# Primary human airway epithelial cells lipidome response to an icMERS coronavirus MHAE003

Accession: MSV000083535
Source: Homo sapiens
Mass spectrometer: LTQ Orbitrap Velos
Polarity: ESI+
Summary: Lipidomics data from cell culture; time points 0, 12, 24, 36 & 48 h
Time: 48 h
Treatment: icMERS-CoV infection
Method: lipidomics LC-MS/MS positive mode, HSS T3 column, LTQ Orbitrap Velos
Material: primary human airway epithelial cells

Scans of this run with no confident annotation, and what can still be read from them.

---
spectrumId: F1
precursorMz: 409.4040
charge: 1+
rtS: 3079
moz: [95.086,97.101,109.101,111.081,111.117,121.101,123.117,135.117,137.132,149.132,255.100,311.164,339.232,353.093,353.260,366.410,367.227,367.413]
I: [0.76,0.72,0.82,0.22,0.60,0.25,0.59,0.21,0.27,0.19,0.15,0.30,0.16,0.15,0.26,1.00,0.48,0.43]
assignment: ["C7H11+","C7H13+","C8H13+","C7H11O+","C8H15+","C9H13+","C9H15+","C10H15+","C10H17+","C11H17+",null,null,null,null,null,null,null,null]
Call: Ion C27H53O2+, likely [M+H]+ of C27H52O2; structure open. This scan alone may not settle the call.

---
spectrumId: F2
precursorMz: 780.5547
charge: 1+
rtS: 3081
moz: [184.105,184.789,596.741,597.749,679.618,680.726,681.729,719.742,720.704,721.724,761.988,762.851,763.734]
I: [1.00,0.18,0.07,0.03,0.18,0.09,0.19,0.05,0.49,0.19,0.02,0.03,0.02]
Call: Ion formula probably C44H79NO8P+. This scan alone may not settle the call. Some main peaks are unassigned, so the spectrum may be mixed.

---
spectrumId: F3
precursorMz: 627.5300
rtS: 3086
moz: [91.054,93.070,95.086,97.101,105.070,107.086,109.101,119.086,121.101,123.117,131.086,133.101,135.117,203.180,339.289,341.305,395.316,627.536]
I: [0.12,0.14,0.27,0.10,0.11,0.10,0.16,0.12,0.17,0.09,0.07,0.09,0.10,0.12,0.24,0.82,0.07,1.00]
assignment: ["C7H7+","C7H9+","C7H11+","C7H13+","C8H9+","C8H11+","C8H13+","C9H11+","C9H13+","C9H15+","C10H11+","C10H13+","C10H15+","C15H23+","C21H39O3+","C21H41O3+","C24H43O4+","C41H71O4+ precursor"]
Call: Ion formula probably C41H71O4+. This scan alone may not settle the call.

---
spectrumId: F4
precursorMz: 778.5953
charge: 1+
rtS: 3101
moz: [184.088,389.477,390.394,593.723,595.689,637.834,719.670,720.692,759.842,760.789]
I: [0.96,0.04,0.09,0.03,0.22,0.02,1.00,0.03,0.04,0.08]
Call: Ion formula probably C42H85NO9P+. This scan alone may not settle the call. Some main peaks are unassigned, so the spectrum may be mixed.

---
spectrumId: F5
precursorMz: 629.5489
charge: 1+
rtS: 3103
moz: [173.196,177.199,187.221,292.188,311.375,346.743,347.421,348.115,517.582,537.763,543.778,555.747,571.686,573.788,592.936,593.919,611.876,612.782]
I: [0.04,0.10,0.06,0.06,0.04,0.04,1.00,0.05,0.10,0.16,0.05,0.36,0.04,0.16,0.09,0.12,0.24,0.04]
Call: The ion is C41H73O4+. This scan alone may not settle the call.

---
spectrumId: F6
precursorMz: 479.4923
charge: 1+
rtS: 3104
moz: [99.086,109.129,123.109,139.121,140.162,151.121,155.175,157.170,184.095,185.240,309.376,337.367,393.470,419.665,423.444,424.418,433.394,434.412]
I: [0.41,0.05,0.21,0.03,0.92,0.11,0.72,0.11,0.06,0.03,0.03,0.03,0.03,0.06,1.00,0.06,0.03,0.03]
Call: The ion is C31H63N2O+. This scan alone may not settle the call. Some main peaks are unassigned, so the spectrum may be mixed.

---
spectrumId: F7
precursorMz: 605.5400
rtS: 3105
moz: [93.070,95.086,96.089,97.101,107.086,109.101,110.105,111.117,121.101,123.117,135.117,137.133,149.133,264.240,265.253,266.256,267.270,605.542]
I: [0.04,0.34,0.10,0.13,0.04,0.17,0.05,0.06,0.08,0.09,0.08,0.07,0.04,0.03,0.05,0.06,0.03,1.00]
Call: Fragments with one fitting formula: 149.133 C11H17+, 137.133 C10H17+, 135.117 C10H15+, 123.117 C9H15+, 121.101 C9H13+, 111.117 C8H15+, 109.101 C8H13+, 107.086 C8H11+, 97.101 C7H13+, 95.086 C7H11+, 93.070 C7H9+. Ranked ion formulas (unconfirmed): C39H74O2P+ (score 0.50, explains 75%); C41H69N2O+ (score 0.49, explains 75%).

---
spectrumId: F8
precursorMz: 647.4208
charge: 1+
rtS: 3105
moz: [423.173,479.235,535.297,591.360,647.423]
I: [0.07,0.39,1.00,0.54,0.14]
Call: Losses from the precursor: C4H8 to 591.360. Ranked ion formulas (unconfirmed): C30H63O14+ (score 0.45, explains 95%).

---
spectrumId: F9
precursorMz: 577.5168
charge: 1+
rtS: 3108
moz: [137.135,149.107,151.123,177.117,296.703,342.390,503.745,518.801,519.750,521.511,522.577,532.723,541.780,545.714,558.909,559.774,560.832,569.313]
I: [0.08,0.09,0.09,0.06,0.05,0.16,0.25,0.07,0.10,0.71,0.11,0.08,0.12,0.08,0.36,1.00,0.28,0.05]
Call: The ion is C37H69O4+. This scan alone may not settle the call.

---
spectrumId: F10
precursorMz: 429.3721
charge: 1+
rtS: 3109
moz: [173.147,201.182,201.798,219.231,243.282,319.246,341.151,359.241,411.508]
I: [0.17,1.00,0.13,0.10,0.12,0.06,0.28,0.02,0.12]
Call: Likely siloxane background ion. This scan alone may not settle the call.

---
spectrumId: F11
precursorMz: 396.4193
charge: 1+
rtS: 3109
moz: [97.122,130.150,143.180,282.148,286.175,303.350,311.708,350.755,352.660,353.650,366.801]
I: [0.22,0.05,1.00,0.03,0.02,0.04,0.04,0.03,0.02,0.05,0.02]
assignment: [null,null,"C10H23+",null,null,null,null,null,null,null,null]
Call: Ion formula probably C26H54NO+.

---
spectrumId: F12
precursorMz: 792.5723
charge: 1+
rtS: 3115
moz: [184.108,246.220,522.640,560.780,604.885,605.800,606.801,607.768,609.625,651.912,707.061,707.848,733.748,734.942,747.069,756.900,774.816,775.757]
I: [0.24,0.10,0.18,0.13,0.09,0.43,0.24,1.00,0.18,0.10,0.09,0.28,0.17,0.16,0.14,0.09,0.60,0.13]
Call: Ion formula probably C42H83NO10P+. Some main peaks are unassigned, so the spectrum may be mixed.

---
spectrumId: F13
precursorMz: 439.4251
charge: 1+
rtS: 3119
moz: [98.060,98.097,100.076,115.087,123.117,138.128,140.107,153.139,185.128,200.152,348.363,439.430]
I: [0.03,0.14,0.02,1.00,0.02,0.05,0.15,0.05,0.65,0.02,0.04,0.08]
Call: Ranked ion formulas (unconfirmed): C27H55N2O2+ (score 0.75, explains 100%). Top candidate: [M+H]+ of C27H54N2O2. Assuming C27H55N2O2+: peaks explained: 185.128 C9H17N2O2+, 153.139 C9H17N2+, 140.107 C8H14NO+, 138.128 C9H16N+, 115.087 C5H11N2O+, 98.097 C6H12N+.

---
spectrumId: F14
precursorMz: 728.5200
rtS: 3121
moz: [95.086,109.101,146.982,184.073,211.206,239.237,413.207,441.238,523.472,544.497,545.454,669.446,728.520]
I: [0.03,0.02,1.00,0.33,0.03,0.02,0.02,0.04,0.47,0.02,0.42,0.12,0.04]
assignment: [null,null,"C2H5NaO4P+",null,null,null,null,"C21H39NaO6P+",null,null,null,"C35H67NaO8P+","C38H76NNaO8P+ precursor"]
Call: Ion C38H76NNaO8P+, likely [M+Na]+ of C38H76NO8P; structure open. Likely class: Glycerophospholipids.

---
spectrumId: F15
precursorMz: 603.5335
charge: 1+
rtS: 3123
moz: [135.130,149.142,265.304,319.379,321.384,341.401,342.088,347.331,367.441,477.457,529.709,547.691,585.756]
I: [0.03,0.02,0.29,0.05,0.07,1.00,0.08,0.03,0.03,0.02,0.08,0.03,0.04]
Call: The ion is C39H71O4+. This scan alone may not settle the call.

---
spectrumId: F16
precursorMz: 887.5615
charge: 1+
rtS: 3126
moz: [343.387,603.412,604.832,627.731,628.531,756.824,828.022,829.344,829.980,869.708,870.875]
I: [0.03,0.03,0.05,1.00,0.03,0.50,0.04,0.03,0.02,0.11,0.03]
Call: Ion formula probably C52H80NaO10+.

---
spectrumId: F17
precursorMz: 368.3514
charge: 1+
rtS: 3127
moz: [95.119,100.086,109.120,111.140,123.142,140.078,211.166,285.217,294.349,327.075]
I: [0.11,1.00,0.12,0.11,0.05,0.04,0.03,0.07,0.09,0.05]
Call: The ion is C23H46NO2+. This scan alone may not settle the call. Some main peaks are unassigned, so the spectrum may be mixed.

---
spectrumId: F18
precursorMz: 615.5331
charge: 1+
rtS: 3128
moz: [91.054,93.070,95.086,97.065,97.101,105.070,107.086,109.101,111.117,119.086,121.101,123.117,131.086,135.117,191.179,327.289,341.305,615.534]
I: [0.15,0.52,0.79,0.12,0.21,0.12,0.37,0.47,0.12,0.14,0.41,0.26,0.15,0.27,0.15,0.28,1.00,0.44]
assignment: ["C7H7+","C7H9+","C7H11+","C6H9O+","C7H13+","C8H9+","C8H11+","C8H13+","C8H15+","C9H11+","C9H13+","C9H15+","C10H11+","C10H15+","C14H23+","C20H39O3+","C21H41O3+","C40H71O4+ precursor"]
Call: Ion formula probably C40H71O4+. Likely class: Glycerolipids.

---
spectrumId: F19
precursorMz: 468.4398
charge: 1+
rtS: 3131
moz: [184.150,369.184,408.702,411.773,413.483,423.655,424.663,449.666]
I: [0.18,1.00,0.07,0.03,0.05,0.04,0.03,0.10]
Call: The ion is C29H58NO3+. This scan alone may not settle the call.

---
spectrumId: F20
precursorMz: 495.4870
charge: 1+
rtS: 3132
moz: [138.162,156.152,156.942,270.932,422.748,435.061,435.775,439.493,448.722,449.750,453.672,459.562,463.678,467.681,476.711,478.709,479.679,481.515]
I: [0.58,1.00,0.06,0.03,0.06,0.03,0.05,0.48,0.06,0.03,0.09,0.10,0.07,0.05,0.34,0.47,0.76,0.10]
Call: The ion is C31H63N2O2+. This scan alone may not settle the call.

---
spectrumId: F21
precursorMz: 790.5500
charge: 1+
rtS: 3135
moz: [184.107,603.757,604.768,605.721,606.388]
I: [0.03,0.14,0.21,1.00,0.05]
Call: Ion formula probably C42H79NO10P+. The selected precursor is its M+2 isotope peak.

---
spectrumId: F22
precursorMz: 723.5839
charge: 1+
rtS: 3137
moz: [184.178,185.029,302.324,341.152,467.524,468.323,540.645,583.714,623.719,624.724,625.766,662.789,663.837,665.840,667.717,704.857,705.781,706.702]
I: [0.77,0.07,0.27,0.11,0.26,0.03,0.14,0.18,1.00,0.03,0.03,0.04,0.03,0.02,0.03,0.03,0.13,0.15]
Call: Ion formula probably C42H79N2O7+. This scan alone may not settle the call. Some main peaks are unassigned, so the spectrum may be mixed.

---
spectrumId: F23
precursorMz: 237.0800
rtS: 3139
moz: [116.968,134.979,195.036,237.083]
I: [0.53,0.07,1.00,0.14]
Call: Probably not a sample metabolite as such: calcium adduct ion, CaC8H21O3S+.

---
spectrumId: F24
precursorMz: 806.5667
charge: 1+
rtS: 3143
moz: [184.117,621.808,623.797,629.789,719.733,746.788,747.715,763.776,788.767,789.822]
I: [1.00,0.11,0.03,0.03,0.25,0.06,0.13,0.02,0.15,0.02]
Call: The ion is C46H81NO8P+. This scan alone may not settle the call. Some main peaks are unassigned, so the spectrum may be mixed.

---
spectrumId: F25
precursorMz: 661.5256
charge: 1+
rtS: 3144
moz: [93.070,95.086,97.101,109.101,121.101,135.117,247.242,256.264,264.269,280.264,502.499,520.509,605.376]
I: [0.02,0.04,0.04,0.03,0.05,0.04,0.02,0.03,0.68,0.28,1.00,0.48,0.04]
assignment: [null,null,null,null,"C9H13+","C10H15+",null,null,"C18H34N+","C18H34NO+","C34H64NO+","C34H66NO2+",null]
Call: Likely the lipid PE-Cer 34:1;O2 (C36H73N2O6P, [M+H]+).
